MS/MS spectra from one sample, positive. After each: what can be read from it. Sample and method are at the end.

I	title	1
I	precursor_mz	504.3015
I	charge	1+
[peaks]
87.0435(138) = C4H7O2+
89.0591(309) = C4H9O2+
117.0540(1000) = C5H9O3+
133.0852(269) = C6H13O3+
161.0802(130) = C7H13O4+
177.1108(60) = C8H17O4+
Call: [M+NH4]+ of C21H42O12, probably COC(=O)COCCOCCOCCOCCOCCOCCOCCOCCOCCO. Confidence 0.78. tR 258 s.
Candidates for C21H42O12 [M+NH4]+, with the chance of each: 78% COC(=O)COCCOCCOCCOCCOCCOCCOCCOCCOCCO | 22% none of these

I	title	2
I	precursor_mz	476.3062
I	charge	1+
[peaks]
59.0111(112)
87.0433(1000) = C4H7O2+
89.0595(231) = C4H9O2+
98.9771(112)
99.0443(112) = C5H7O2+
101.0592(286) = C5H9O2+
105.1301(104)
113.0595(251) = C6H9O2+
115.0749(220) = C6H11O2+
117.0541(192) = C5H9O3+
131.0699(315) = C6H11O3+
133.0856(283) = C6H13O3+
171.0393(107)
196.2374(119)
258.1135(110)
286.1826(114)
307.2418(141)
333.1408(238)
362.2943(130)
390.1585(113)
444.2596(102)
458.2206(229)
Call: [M+NH4]+ of C20H42O11; best candidate, uncertain: decaethylene glycol, OCCOCCOCCOCCOCCOCCOCCOCCOCCOCCO. Confidence 0.52. tR 261 s.
Candidates for C20H42O11 [M+NH4]+, with the chance of each: 52% decaethylene glycol, OCCOCCOCCOCCOCCOCCOCCOCCOCCOCCO | 4% CCOC(O)COCCOCCOCCOCCOCCOCCOCCOCCO | 44% none of these

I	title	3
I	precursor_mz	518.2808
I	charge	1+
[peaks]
59.0487(45) = C3H7O+
89.0592(55) = C4H9O2+
103.0384(472) = C4H7O3+
103.0747(51) = C5H11O2+
117.0541(1000) = C5H9O3+
118.0574(58)
133.0854(64) = C6H13O3+
147.0646(74) = C6H11O4+
161.0803(132) = C7H13O4+
Call: [M+NH4]+ of C21H40O13; best candidate, uncertain: COC(=O)COCCOCCOCCOCCOCCOCCOCCOCCOCC(=O)O. Confidence 0.67. tR 263 s.
Candidates for C21H40O13 [M+NH4]+, with the chance of each: 67% COC(=O)COCCOCCOCCOCCOCCOCCOCCOCCOCC(=O)O | 33% none of these

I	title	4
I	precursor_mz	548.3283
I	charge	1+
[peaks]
87.0434(185) = C4H7O2+
89.0591(312) = C4H9O2+
113.0597(42) = C6H9O2+
117.0540(1000) = C5H9O3+
131.0698(44) = C6H11O3+
133.0853(313) = C6H13O3+
161.0803(128) = C7H13O4+
177.1112(70) = C8H17O4+
Call: [M+NH4]+ of C23H46O13, probably COC(=O)COCCOCCOCCOCCOCCOCCOCCOCCOCCOCCO. Confidence 0.72. tR 268 s.
Candidates for C23H46O13 [M+NH4]+, with the chance of each: 72% COC(=O)COCCOCCOCCOCCOCCOCCOCCOCCOCCOCCO | 4% O=C(O)CCOCCOCCOCCOCCOCCOCCOCCOCCOCCOCCO | 24% none of these

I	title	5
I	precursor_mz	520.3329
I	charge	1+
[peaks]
73.0279(44) = C3H5O2+
87.0434(1000) = C4H7O2+
89.0590(252) = C4H9O2+
95.0485(44) = C6H7O+
113.0590(280) = C6H9O2+
117.0904(44) = C6H13O2+
131.0696(213) = C6H11O3+
133.0853(235) = C6H13O3+
157.0853(61) = C8H13O3+
175.0957(65) = C8H15O4+
177.1114(48) = C8H17O4+
Call: [M+NH4]+ of C22H46O12, probably undecaethylene glycol, OCCOCCOCCOCCOCCOCCOCCOCCOCCOCCOCCO. Likely class: Organooxygen compounds. Confidence 0.71. tR 268 s.
Candidates for C22H46O12 [M+NH4]+, with the chance of each: 71% undecaethylene glycol, OCCOCCOCCOCCOCCOCCOCCOCCOCCOCCOCCO | 29% none of these

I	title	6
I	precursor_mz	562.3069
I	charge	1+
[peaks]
89.0590(61) = C4H9O2+
103.0384(482) = C4H7O3+
103.0745(44) = C5H11O2+
117.0540(1000) = C5H9O3+
133.0852(67) = C6H13O3+
147.0643(86) = C6H11O4+
161.0802(125) = C7H13O4+
405.1464(46)
Call: [M+NH4]+ of C23H44O14; best candidate, uncertain: COC(=O)COCCOCCOCCOCCOCCOCCOCCOCCOCCOCC(=O)O. Confidence 0.63. tR 272 s.
Candidates for C23H44O14 [M+NH4]+, with the chance of each: 63% COC(=O)COCCOCCOCCOCCOCCOCCOCCOCCOCCOCC(=O)O | 37% none of these

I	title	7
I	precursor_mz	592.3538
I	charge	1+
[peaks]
59.0486(47) = C3H7O+
87.0435(76) = C4H7O2+
89.0590(297) = C4H9O2+
117.0539(1000) = C5H9O3+
133.0851(284) = C6H13O3+
161.0801(109) = C7H13O4+
177.1113(58) = C8H17O4+
Call: [M+NH4]+ of C25H50O14, probably COC(=O)COCCOCCOCCOCCOCCOCCOCCOCCOCCOCCOCCO. Confidence 0.74. tR 276 s.
Candidates for C25H50O14 [M+NH4]+, with the chance of each: 74% COC(=O)COCCOCCOCCOCCOCCOCCOCCOCCOCCOCCOCCO | 26% none of these

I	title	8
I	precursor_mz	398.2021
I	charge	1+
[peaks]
99.0433(128) = C5H7O2+
101.0590(144) = C5H9O2+
115.0748(68) = C6H11O2+
117.0539(1000) = C5H9O3+
129.0540(44) = C6H9O3+
131.0697(100) = C6H11O3+
161.0801(107) = C7H13O4+
266.1053(52)
Call: Ion formula probably C16H32NO10+. Confidence 0.64. tR 281 s.

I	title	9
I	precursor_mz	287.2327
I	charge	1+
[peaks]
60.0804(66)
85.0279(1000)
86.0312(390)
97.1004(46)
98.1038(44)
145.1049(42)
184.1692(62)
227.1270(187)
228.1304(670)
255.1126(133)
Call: Ion formula probably C15H31N2O3+. This scan alone may not settle the call. tR 289 s.

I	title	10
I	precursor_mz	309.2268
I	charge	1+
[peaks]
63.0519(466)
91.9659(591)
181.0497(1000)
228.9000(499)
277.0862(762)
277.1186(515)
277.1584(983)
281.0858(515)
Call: Ion formula probably C15H33O6+. This scan alone may not settle the call. tR 297 s.

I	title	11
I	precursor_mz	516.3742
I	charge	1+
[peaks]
73.0644(263) = C4H9O+
89.0593(66) = C4H9O2+
117.0540(1000) = C5H9O3+
131.0697(781) = C6H11O3+
133.0852(80) = C6H13O3+
145.0853(217) = C7H13O3+
161.0799(93) = C7H13O4+
175.0969(48)
Call: C24H54NO10+; most likely C24H50O10 as [M+NH4]+. No structure assigned. Confidence 0.86. tR 355 s.

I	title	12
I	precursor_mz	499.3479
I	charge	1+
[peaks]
57.0333(265) = C3H5O+
59.0488(720) = C3H7O+
73.0279(236) = C3H5O2+
75.0437(577) = C3H7O2+
91.0387(165) = C3H7O3+
99.0795(162) = C6H11O+
113.0591(379) = C6H9O2+
114.8556(141)
115.0747(1000) = C6H11O2+
117.0904(324) = C6H13O2+
120.1307(162)
133.0854(932) = C6H13O3+
134.0716(148) = C9H10O+•
158.1162(204)
173.1164(427) = C9H17O3+
191.1269(222) = C9H19O4+
209.7518(143)
288.0838(148)
323.7392(215)
374.2119(319)
387.7540(156)
481.1960(213)
Call: C24H51O10+; most likely C24H50O10 as [M+H]+. No structure assigned. Confidence 0.88. tR 356 s.

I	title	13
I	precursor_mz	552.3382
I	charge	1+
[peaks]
87.0434(88) = C4H7O2+
89.0592(469) = C4H9O2+
93.0697(44) = C7H9+
101.0597(42) = C5H9O2+
121.0642(1000) = C8H9O+
133.0853(510) = C6H13O3+
139.0750(52) = C8H11O2+
147.0799(116) = C10H11O+
165.0904(638) = C10H13O2+
177.1112(97) = C8H17O4+
209.1160(146) = C12H17O3+
Call: [M+NH4]+ of C26H46O11, probably OCCOCCOCCOCCOCCOCCOCCOCCOCCOCCOc1ccccc1. Confidence 0.73. tR 380 s.
Candidates for C26H46O11 [M+NH4]+, with the chance of each: 73% OCCOCCOCCOCCOCCOCCOCCOCCOCCOCCOc1ccccc1 | 27% none of these

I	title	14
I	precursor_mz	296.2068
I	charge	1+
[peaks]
89.0592(130) = C4H9O2+
117.0541(1000) = C5H9O3+
145.1218(141) = C8H17O2+
161.0804(44) = C7H13O4+
163.0960(62) = C7H15O4+
223.1170(92) = C9H19O6+
Call: [M+NH4]+ of C13H26O6; best candidate, uncertain: methyl 2-[2-[2-(2-butoxyethoxy)ethoxy]ethoxy]acetate, CCCCOCCOCCOCCOCC(=O)OC. Confidence 0.66. tR 384 s.
Candidates for C13H26O6 [M+NH4]+, with the chance of each: 66% methyl 2-[2-[2-(2-butoxyethoxy)ethoxy]ethoxy]acetate, CCCCOCCOCCOCCOCC(=O)OC | 34% none of these

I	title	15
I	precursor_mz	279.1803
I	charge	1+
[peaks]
59.0487(80) = C3H7O+
89.0591(157) = C4H9O2+
101.0955(43) = C6H13O+
117.0540(1000) = C5H9O3+
219.1001(64)
219.1369(82)
233.1520(47)
247.0959(55)
247.1323(48)
261.1468(54)
Call: [M+H]+ of C13H26O6; best candidate, uncertain: methyl 2-[2-[2-(2-butoxyethoxy)ethoxy]ethoxy]acetate, CCCCOCCOCCOCCOCC(=O)OC. Confidence 0.52. tR 385 s.
Candidates for C13H26O6 [M+H]+, with the chance of each: 52% methyl 2-[2-[2-(2-butoxyethoxy)ethoxy]ethoxy]acetate, CCCCOCCOCCOCCOCC(=O)OC | 3% CCCCOCCOCCOCCOC(=O)COC (in silico) | 45% none of these

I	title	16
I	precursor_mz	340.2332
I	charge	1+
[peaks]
89.0591(139) = C4H9O2+
101.0955(70) = C6H13O+
103.0748(60) = C5H11O2+
117.0540(1000) = C5H9O3+
118.0573(54)
133.0854(46) = C6H13O3+
145.1217(112) = C8H17O2+
161.0802(90) = C7H13O4+
Call: [M+NH4]+ of C15H30O7, probably CCCCOCCOCCOCCOCCOCC(=O)OC. Likely class: Carboxylic acids and derivatives. Confidence 0.73. tR 392 s.
Candidates for C15H30O7 [M+NH4]+, with the chance of each: 73% CCCCOCCOCCOCCOCCOCC(=O)OC | 27% none of these

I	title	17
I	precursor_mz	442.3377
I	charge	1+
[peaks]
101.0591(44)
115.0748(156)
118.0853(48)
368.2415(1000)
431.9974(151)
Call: Composition C21H48NO8+; not identified further. This scan alone may not settle the call. tR 395 s.

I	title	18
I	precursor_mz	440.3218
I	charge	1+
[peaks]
59.0486(380) = C3H7O+
99.0428(132) = C5H7O2+
115.0748(588) = C6H11O2+
117.0540(1000) = C5H9O3+
117.0903(434) = C6H13O2+
131.0696(409) = C6H11O3+
314.1713(133)
315.1758(397)
422.2843(170)
431.9961(368)
432.9966(166)
Call: Ion formula probably C21H46NO8+. Confidence 0.50. tR 400 s.

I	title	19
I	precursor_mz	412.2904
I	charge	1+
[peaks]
73.0643(275) = C4H9O+
81.0025(40)
87.0439(44) = C4H7O2+
99.0439(88) = C5H7O2+
115.0757(78) = C6H11O2+
117.0544(67) = C5H9O3+
131.0697(713) = C6H11O3+
145.0852(858) = C7H13O3+
189.1121(115) = C9H17O4+
197.8282(47)
201.1269(64) = C14H17O+
310.9141(41)
338.8067(42)
366.1693(42)
370.2562(83)
380.1497(57)
380.1877(77)
380.2409(94)
394.1997(80)
394.2379(68)
407.9974(46)
412.2856(1000) = C19H42NO8+ precursor
Call: C19H42NO8+; most likely C19H38O8 as [M+NH4]+. No structure assigned. This scan alone may not settle the call. Confidence 0.78. tR 416 s.

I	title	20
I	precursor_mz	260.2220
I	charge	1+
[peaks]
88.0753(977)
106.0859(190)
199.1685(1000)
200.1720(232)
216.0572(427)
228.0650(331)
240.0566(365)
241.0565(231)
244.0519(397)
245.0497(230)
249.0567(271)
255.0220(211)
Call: Ion formula probably C14H30NO3+. The call may need more than this one scan. tR 419 s.

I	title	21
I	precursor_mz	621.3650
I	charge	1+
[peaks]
133.1535(57)
250.9029(57)
371.1934(286) = C21H27N2O4+
372.2030(1000) = C21H28N2O4+•
496.2784(338) = C28H38N3O5+
497.2823(149)
539.0361(81)
Call: C35H49N4O6+; most likely C35H48N4O6 as [M+H]+. No structure assigned. Likely class: Tetrapyrroles and derivatives. Confidence 0.82. tR 419 s.
Candidates for C35H48N4O6 [M+H]+, with the chance of each: 18% CCC1=C(C)C(Cc2[nH]c(C=C3N=C(CC4NC(=O)C(C)C4CC)C(C)=C3CCC(=O)OC)c(CCC(=O)OC)c2C)NC1=O (in silico) | 82% none of these

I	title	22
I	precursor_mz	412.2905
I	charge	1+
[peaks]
73.0642(400) = C4H9O+
117.0540(191) = C5H9O3+
131.0695(574) = C6H11O3+
141.0900(121) = C8H13O2+
145.0851(1000) = C7H13O3+
394.2379(58)
412.2865(376) = C19H42NO8+ precursor
Call: C19H42NO8+; most likely C19H38O8 as [M+NH4]+. No structure assigned. This scan alone may not settle the call. Confidence 0.78. tR 421 s.

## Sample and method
Source given for the study: environmental samples
MS platform: LTQ Orbitrap Elite
Setting: river water (Tijuana River)
Latitude and longitude as deposited: 32.55 N, 117.08 W
Site: Tijuana River
Material: seawater or river water
Extract: PPL solid-phase extraction
Method: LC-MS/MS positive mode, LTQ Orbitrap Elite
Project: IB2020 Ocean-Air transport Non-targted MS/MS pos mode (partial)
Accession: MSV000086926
